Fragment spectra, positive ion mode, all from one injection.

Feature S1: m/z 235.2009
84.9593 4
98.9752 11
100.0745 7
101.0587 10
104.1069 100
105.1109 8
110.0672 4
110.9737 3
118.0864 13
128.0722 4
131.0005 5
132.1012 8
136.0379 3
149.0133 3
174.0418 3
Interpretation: By mass alone: 118.0864 C5H12NO2+, 104.1069 C5H14NO+. Commonly read as 104.1069 (choline), though other structures fit. Ranked ion formulas (unconfirmed): C11H27N2O3+ (score 0.19, explains 43%). Elutes at 0.2 min.

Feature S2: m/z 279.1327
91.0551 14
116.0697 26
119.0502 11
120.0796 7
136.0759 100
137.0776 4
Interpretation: Likely tyrosyl-proline, NC(Cc1ccc(O)cc1)C(=O)N1CCCC1C(=O)O or a close isomer (C14H18N2O4, [M+H]+). Likely class: Carboxylic acids and derivatives. Confidence 0.77. Elutes at 0.9 min.
Peak assignments: 116.0697 C5H10NO2+ | 120.0796 C8H10N+ | 136.0759 C8H10NO+
Ranked candidates for C14H18N2O4 [M+H]+: 77% tyrosyl-proline, NC(Cc1ccc(O)cc1)C(=O)N1CCCC1C(=O)O | 23% not listed

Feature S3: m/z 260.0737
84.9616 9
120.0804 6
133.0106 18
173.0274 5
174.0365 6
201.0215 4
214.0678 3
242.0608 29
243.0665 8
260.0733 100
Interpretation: The ion is C14H14NO2S+. This scan alone may not settle the call. Elutes at 2.4 min.

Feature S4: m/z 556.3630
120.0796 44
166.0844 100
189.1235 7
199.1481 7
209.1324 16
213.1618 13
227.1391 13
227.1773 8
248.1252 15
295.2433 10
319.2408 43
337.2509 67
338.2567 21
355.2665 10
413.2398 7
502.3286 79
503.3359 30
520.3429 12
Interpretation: [M+H]+ of C33H49NO6, probably Phe-CA, CC(CCC(=O)NC(Cc1ccccc1)C(=O)O)C1CCC2C3C(O)CC4CC(O)CCC4(C)C3CC(O)C12C. Confidence 0.79. Elutes at 5.6 min.
Peak assignments: 120.0796 C8H10N+ phenylalanine immonium | 199.1481 C15H19+ | 209.1324 C16H17+ | 213.1618 C16H21+ | 319.2408 C24H31+ | 337.2509 C24H33O+ | 502.3286 C33H44NO3+ loss of 3 H2O | 503.3359 C30H47O6+ loss of C3H3N | 520.3429 C33H46NO4+ loss of 2 H2O
Ranked candidates for C33H49NO6 [M+H]+: 79% Phe-CA, CC(CCC(=O)NC(Cc1ccccc1)C(=O)O)C1CCC2C3C(O)CC4CC(O)CCC4(C)C3CC(O)C12C | 21% not listed

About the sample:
Organism: Acinonyx jubatus
Mass spectrometer: maXis
Time: day 8 of diet change
Health: healthy
Material: feces
Data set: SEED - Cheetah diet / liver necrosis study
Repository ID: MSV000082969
